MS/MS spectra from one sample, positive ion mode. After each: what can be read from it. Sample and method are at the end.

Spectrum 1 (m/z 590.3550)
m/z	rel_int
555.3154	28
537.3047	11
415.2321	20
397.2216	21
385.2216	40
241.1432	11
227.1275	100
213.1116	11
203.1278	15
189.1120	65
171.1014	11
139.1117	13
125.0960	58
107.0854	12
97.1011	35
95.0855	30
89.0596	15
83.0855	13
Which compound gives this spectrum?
Tentative composition C29H52NO11+. Eluted at 5.9 min.
Peaks:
  83.0855: C6H11+
  89.0596: C4H9O2+
  95.0855: C7H11+
  97.1011: C7H13+
  107.0854: C8H11+
  125.0960: C8H13O+
  139.1117: C9H15O+
  171.1014: C9H15O3+
  189.1120: C9H17O4+
  203.1278: C10H19O4+
  213.1116: C11H17O4+
  227.1275: C12H19O4+
  241.1432: C13H21O4+
  385.2216: C20H33O7+
  397.2216: C21H33O7+
  415.2321: C21H35O8+
  537.3047: C29H45O9+ loss of 2 H2O + NH3
  555.3154: C29H47O10+ loss of H2O + NH3

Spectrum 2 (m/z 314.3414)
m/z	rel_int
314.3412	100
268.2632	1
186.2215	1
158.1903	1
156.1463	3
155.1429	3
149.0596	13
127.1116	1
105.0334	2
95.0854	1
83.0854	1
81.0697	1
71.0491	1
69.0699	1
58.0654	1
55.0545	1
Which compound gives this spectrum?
Tentative composition C20H44NO+. A better scan would help confirm this. Eluted at 5.9 min.

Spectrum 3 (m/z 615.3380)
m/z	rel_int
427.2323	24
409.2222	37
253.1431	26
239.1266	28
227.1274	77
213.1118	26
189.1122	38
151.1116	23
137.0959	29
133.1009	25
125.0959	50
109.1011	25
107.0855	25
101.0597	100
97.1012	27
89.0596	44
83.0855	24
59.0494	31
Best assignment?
Likely formula C31H50O12 ([M+H]+, ion C31H51O12+). Confidence 0.78. Eluted at 5.9 min.
Peaks:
  59.0494: C3H7O+
  83.0855: C6H11+
  89.0596: C4H9O2+
  97.1012: C7H13+
  101.0597: C5H9O2+
  107.0855: C8H11+
  109.1011: C8H13+
  125.0959: C8H13O+
  133.1009: C10H13+
  137.0959: C9H13O+
  151.1116: C10H15O+
  189.1122: C9H17O4+
  213.1118: C11H17O4+
  227.1274: C12H19O4+
  253.1431: C14H21O4+
  409.2222: C22H33O7+
  427.2323: C22H35O8+

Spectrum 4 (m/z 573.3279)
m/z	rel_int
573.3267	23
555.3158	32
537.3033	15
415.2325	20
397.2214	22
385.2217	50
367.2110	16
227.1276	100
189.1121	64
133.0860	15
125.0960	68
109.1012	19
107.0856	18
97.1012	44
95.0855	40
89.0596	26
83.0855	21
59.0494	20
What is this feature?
Tentative composition C29H49O11+. This ion alone may not settle the call. Confidence 0.52. Eluted at 5.9 min.
Peaks:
  59.0494: C3H7O+
  83.0855: C6H11+
  89.0596: C4H9O2+
  95.0855: C7H11+
  97.1012: C7H13+
  107.0856: C8H11+
  109.1012: C8H13+
  125.0960: C8H13O+
  133.0860: C6H13O3+
  189.1121: C9H17O4+
  227.1276: C12H19O4+
  367.2110: C20H31O6+
  385.2217: C20H33O7+
  397.2214: C21H33O7+
  415.2325: C21H35O8+
  555.3158: C29H47O10+ loss of H2O
  573.3267: precursor

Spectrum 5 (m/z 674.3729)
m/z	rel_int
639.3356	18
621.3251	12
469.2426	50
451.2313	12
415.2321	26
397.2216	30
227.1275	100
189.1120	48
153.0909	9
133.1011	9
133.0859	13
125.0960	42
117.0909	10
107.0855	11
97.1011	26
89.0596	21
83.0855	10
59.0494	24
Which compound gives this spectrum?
Tentative composition C33H56NO13+. This ion alone may not settle the call. Confidence 0.54. Eluted at 5.9 min.
Peaks:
  59.0494: C3H7O+
  83.0855: C6H11+
  89.0596: C4H9O2+
  97.1011: C7H13+
  107.0855: C8H11+
  117.0909: C6H13O2+
  125.0960: C8H13O+
  133.0859: C6H13O3+
  133.1011: C10H13+
  153.0909: C9H13O2+
  189.1120: C9H17O4+
  227.1275: C12H19O4+
  397.2216: C21H33O7+
  415.2321: C21H35O8+
  451.2313: C24H35O8+
  469.2426: C24H37O9+
  621.3251: C33H49O11+ loss of 2 H2O + NH3
  639.3356: C33H51O12+ loss of H2O + NH3

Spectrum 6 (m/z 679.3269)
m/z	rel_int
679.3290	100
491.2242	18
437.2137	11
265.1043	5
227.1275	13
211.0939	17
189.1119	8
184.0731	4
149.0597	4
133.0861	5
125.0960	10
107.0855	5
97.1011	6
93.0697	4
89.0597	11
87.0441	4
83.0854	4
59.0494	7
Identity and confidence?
Likely formula C33H52O13 ([M+Na]+, ion C33H52NaO13+). This ion alone may not settle the call. Confidence 0.79. Eluted at 5.9 min.
Peaks:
  59.0494: C3H7O+
  83.0854: C6H11+
  87.0441: C4H7O2+
  89.0597: C4H9O2+
  93.0697: C7H9+
  97.1011: C7H13+
  107.0855: C8H11+
  125.0960: C8H13O+
  133.0861: C6H13O3+
  149.0597: C9H9O2+
  184.0731: C9H12O4+•
  189.1119: C9H17O4+
  211.0939: C9H16NaO4+
  227.1275: C12H19O4+
  265.1043: C12H18NaO5+
  437.2137: C21H34NaO8+
  491.2242: C24H36NaO9+
  679.3290: precursor

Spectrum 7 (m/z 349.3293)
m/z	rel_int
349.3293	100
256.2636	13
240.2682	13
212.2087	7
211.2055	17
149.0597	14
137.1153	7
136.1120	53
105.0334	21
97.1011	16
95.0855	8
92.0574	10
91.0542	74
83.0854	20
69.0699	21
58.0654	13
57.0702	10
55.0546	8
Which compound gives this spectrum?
Likely formula C23H42NO ([M]+, ion C23H42NO+). Likely class: Benzene and substituted derivatives. What was isolated is the M+1 isotope of that ion. Confidence 0.85. Eluted at 5.9 min.

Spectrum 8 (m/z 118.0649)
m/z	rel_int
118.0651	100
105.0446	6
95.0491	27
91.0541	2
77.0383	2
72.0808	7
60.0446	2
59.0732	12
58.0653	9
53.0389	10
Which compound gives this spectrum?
The ion is C8H8N+. Eluted at 5.9 min.

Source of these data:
Source given for the study: built environment
MS platform: Q Exactive
Sample metadata: surface location: floor_lab; setting: research building; extract: 50% ethanol; method: C18 positive ESI Q Exactive Plus; material: cloth surface swab
Data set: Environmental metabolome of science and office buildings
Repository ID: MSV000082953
